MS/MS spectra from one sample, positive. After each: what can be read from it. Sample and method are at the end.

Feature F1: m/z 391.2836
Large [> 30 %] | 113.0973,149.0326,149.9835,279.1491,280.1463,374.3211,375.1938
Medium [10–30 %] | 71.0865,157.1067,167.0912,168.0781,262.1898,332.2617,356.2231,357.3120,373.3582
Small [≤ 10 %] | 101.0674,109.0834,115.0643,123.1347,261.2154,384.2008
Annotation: Ion formula probably C24H39O4+. Much of the strong signal is not assigned to this ion. Retention 804 s.

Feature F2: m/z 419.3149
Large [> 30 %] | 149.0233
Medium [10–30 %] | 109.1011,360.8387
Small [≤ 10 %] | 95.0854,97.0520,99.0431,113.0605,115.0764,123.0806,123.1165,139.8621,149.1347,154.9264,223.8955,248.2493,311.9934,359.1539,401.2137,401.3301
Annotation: C26H43O4+; most likely C26H42O4 as [M+H]+. No structure assigned. Likely class: Benzene and substituted derivatives. A better scan would help confirm this. Estimated probability 0.87. Retention 804 s.
Chance of each structure for C26H42O4 [M+H]+: 9% 2-(16-methylheptadecoxycarbonyl)benzoic acid, CC(C)CCCCCCCCCCCCCCCOC(=O)c1ccccc1C(=O)O; 6% Diisononyl phthalate, CC(C)CCCCCCOC(=O)c1ccccc1C(=O)OCCCCCCC(C)C; 6% 2-octadecoxycarbonylbenzoic acid, CCCCCCCCCCCCCCCCCCOC(=O)c1ccccc1C(=O)O; 4% 2-(2,15-dimethylhexadecan-8-yloxycarbonyl)benzoic acid, CC(C)CCCCCCC(CCCCCC(C)C)OC(=O)c1ccccc1C(=O)O; 3% 2-(2,15-dimethylhexadecan-4-yloxycarbonyl)benzoic acid, CC(C)CCCCCCCCCCC(CC(C)C)OC(=O)c1ccccc1C(=O)O; 72% other
Peaks: 149.0233 C8H5O3+; 123.1165 C9H15+; 123.0806 C8H11O+; 109.1011 C8H13+; 99.0431 C5H7O2+; 95.0854 C7H11+

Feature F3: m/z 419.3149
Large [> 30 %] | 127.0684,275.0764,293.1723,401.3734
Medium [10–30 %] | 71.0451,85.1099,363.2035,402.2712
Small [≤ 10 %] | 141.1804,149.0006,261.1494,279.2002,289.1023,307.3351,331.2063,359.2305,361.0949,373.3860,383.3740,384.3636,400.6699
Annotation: Composition C26H43O4+; not identified further. A better scan would help confirm this. Much of the strong signal is not assigned to this ion. Retention 805 s.

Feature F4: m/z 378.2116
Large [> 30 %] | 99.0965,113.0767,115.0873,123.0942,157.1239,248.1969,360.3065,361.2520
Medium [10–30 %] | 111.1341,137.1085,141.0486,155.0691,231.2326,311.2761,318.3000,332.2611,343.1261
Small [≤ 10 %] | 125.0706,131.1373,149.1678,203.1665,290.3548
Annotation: Ion formula probably C17H32NO8+. A better scan would help confirm this. Retention 808 s.

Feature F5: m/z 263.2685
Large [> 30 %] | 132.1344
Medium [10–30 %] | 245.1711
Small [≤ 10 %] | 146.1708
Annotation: Ion formula probably C14H35N2O2+. A better scan would help confirm this. Much of the strong signal is not assigned to this ion. Retention 811 s.

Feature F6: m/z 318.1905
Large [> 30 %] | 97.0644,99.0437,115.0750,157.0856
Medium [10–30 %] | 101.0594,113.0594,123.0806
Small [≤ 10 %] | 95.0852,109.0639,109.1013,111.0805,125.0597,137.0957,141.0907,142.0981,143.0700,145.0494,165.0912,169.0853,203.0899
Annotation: C15H28NO6+; most likely C15H24O6 as [M+NH4]+. No structure assigned. Estimated probability 0.88. Retention 812 s.
Chance of each structure for C15H24O6 [M+NH4]+: 11% CC=COC1C(C2COC(C)(C)O2)OC2OC(C)(C)OC21; 89% other
Peaks: 169.0853 C9H13O3+; 157.0856 C8H13O3+; 145.0494 C6H9O4+; 143.0700 C7H11O3+; 141.0907 C8H13O2+; 137.0957 C9H13O+; 125.0597 C7H9O2+; 123.0806 C8H11O+; 115.0750 C6H11O2+; 113.0594 C6H9O2+; 109.0639 C7H9O+; 101.0594 C5H9O2+; 99.0437 C5H7O2+; 97.0644 C6H9O+; 95.0852 C7H11+

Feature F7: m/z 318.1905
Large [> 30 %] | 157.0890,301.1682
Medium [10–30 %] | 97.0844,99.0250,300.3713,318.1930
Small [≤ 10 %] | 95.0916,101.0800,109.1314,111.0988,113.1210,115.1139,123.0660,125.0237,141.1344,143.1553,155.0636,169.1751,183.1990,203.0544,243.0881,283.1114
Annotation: Composition C15H28NO6+; not identified further. A better scan would help confirm this. Retention 813 s.

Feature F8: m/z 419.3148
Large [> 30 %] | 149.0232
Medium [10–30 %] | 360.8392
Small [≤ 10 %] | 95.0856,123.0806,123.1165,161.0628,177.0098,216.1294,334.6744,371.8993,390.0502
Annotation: C26H43O4+; most likely C26H42O4 as [M+H]+. No structure assigned. A better scan would help confirm this. Estimated probability 0.87. Retention 813 s.
Chance of each structure for C26H42O4 [M+H]+: 10% CCCC(C)C1CCC2C3C(OC=O)CC4CC(OC=O)CCC4(C)C3CCC12C; 6% CC(=O)OC1CCC2(C)C(CCC3C2CCC2(C)C(C(C)CCC(=O)O)CCC32)C1; 3% bis(2-methyloctan-2-yl) benzene-1,2-dicarboxylate, CCCCCCC(C)(C)OC(=O)c1ccccc1C(=O)OC(C)(C)CCCCCC; 3% Diisononyl phthalate, CC(C)CCCCCCOC(=O)c1ccccc1C(=O)OCCCCCCC(C)C; 3% COC(=O)CCC(C)C1CCC2C3CCC4CC(OC=O)CCC4(C)C3CCC12C (in silico); 75% other
Peaks: 149.0232 C8H5O3+; 123.0806 C8H11O+; 95.0856 C7H11+

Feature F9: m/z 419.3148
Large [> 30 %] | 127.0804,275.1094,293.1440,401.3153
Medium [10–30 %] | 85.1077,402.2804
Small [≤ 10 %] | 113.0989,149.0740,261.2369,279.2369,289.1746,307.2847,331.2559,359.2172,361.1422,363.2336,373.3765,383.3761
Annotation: Composition C26H43O4+; not identified further. A better scan would help confirm this. Much of the strong signal is not assigned to this ion. Retention 813 s.

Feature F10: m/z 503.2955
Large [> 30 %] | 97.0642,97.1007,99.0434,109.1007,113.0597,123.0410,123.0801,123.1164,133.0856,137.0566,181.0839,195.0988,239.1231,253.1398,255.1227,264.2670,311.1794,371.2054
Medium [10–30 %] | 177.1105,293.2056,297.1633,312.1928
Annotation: By mass alone: 123.1164 C9H15+, 113.0597 C6H9O2+, 109.1007 C8H13+, 97.1007 C7H13+. No formula scored well. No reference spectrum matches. Retention 815 s.

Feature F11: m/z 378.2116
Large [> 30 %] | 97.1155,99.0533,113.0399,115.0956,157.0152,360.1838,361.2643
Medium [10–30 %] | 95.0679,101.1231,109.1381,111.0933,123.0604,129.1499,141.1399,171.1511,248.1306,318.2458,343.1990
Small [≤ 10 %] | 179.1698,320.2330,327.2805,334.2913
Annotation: Ion formula probably C17H32NO8+. A better scan would help confirm this. Retention 818 s.

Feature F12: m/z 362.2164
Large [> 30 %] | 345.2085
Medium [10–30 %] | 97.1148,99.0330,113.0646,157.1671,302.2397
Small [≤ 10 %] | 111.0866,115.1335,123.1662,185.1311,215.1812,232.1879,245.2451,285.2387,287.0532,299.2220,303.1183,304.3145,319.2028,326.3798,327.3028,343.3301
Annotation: Composition C17H32NO7+; not identified further. A better scan would help confirm this. Retention 820 s.

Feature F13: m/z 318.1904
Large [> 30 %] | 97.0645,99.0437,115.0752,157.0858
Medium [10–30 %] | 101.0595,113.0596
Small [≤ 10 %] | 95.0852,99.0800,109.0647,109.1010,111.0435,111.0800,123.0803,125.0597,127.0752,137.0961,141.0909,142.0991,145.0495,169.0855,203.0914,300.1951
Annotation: C15H28NO6+; most likely C15H24O6 as [M+NH4]+. No structure assigned. Estimated probability 0.87. Retention 821 s.
Chance of each structure for C15H24O6 [M+NH4]+: 11% CC=COC1C(C2COC(C)(C)O2)OC2OC(C)(C)OC21; 89% other
Peaks: 169.0855 C9H13O3+; 157.0858 C8H13O3+; 145.0495 C6H9O4+; 141.0909 C8H13O2+; 137.0961 C9H13O+; 125.0597 C7H9O2+; 123.0803 C8H11O+; 115.0752 C6H11O2+; 113.0596 C6H9O2+; 109.0647 C7H9O+; 101.0595 C5H9O2+; 99.0800 C6H11O+; 99.0437 C5H7O2+; 97.0645 C6H9O+; 95.0852 C7H11+

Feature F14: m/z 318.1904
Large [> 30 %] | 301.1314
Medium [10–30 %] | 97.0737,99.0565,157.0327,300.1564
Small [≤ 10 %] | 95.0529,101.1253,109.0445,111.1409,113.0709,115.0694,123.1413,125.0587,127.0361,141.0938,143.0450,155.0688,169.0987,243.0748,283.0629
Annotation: Composition C15H28NO6+; not identified further. A better scan would help confirm this. Much of the strong signal is not assigned to this ion. Retention 822 s.

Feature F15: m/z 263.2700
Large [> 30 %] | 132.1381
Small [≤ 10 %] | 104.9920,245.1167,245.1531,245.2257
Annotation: Ion formula probably C14H35N2O2+. Estimated probability 0.74. Retention 822 s.
Peaks: 132.1381 C7H18NO+

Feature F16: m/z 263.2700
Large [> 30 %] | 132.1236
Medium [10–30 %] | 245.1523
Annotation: Ion formula probably C14H35N2O2+. A better scan would help confirm this. Much of the strong signal is not assigned to this ion. Retention 823 s.

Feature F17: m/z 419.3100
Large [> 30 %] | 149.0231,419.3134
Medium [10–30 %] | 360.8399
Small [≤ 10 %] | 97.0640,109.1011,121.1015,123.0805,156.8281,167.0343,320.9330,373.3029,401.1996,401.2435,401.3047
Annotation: By mass alone: 123.0805 C8H11O+, 121.1015 C9H13+, 109.1011 C8H13+. No formula scored well. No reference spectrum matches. Retention 823 s.

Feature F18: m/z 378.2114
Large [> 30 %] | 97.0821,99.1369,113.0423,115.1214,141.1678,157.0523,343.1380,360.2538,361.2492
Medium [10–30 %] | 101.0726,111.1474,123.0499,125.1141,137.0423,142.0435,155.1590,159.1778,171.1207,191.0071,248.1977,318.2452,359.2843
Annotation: Ion formula probably C17H32NO8+. A better scan would help confirm this. Retention 827 s.

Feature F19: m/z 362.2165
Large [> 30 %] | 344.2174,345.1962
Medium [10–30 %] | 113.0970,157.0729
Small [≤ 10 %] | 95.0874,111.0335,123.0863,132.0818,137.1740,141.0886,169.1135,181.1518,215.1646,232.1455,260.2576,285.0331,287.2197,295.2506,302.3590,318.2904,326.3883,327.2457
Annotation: Composition C17H32NO7+; not identified further. A better scan would help confirm this. Retention 827 s.

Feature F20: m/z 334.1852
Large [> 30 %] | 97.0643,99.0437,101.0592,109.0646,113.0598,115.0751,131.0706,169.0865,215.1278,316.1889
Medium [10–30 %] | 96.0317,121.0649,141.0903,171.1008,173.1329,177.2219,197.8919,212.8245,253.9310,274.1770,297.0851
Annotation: Formula candidates: C15H28NO7+ (score 0.72, explains 77%). Assuming C15H28NO7+: main product ions: 215.1278 C11H19O4+, 173.1329 C13H17+, 171.1008 C9H15O3+, 169.0865 C9H13O3+, 141.0903 C8H13O2+, 131.0706 C6H11O3+, 121.0649 C8H9O+, 115.0751 C6H11O2+, 113.0598 C6H9O2+, 109.0646 C7H9O+, 101.0592 C5H9O2+, 99.0437 C5H7O2+, 97.0643 C6H9O+. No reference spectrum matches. Retention 828 s.

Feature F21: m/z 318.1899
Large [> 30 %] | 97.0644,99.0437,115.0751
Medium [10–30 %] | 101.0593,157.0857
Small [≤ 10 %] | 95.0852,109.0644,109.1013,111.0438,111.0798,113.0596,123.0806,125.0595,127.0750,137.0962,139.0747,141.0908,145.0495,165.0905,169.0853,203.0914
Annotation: C15H28NO6+; most likely C15H24O6 as [M+NH4]+. No structure assigned. Estimated probability 0.87. Retention 832 s.
Chance of each structure for C15H24O6 [M+NH4]+: 11% CC=COC1C(C2COC(C)(C)O2)OC2OC(C)(C)OC21; 89% other
Peaks: 169.0853 C9H13O3+; 165.0905 C10H13O2+; 157.0857 C8H13O3+; 145.0495 C6H9O4+; 141.0908 C8H13O2+; 125.0595 C7H9O2+; 123.0806 C8H11O+; 115.0751 C6H11O2+; 113.0596 C6H9O2+; 111.0798 C7H11O+; 111.0438 C6H7O2+; 109.0644 C7H9O+; 101.0593 C5H9O2+; 99.0437 C5H7O2+; 97.0644 C6H9O+; 95.0852 C7H11+

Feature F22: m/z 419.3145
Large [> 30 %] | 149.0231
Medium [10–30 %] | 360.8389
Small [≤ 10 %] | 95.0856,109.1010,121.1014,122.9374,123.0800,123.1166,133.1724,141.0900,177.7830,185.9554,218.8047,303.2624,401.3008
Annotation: C26H43O4+; most likely C26H42O4 as [M+H]+. No structure assigned. Likely class: Benzene and substituted derivatives. Estimated probability 0.84. Retention 833 s.
Chance of each structure for C26H42O4 [M+H]+: 30% Diisononyl phthalate, CC(C)CCCCCCOC(=O)c1ccccc1C(=O)OCCCCCCC(C)C; 5% 2-(16-methylheptadecoxycarbonyl)benzoic acid, CC(C)CCCCCCCCCCCCCCCOC(=O)c1ccccc1C(=O)O; 3% Octyl decyl phthalate, CCCCCCCCCCOC(=O)c1ccccc1C(=O)OCCCCCCCC; 62% other
Peaks: 149.0231 C8H5O3+; 141.0900 C8H13O2+; 123.1166 C9H15+; 123.0800 C8H11O+; 121.1014 C9H13+; 109.1010 C8H13+; 95.0856 C7H11+

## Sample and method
Acquired on: LTQ Velos ETD
Sample: run type: pooled QC; method: LC-MS/MS lipidomics, positive mode
Title: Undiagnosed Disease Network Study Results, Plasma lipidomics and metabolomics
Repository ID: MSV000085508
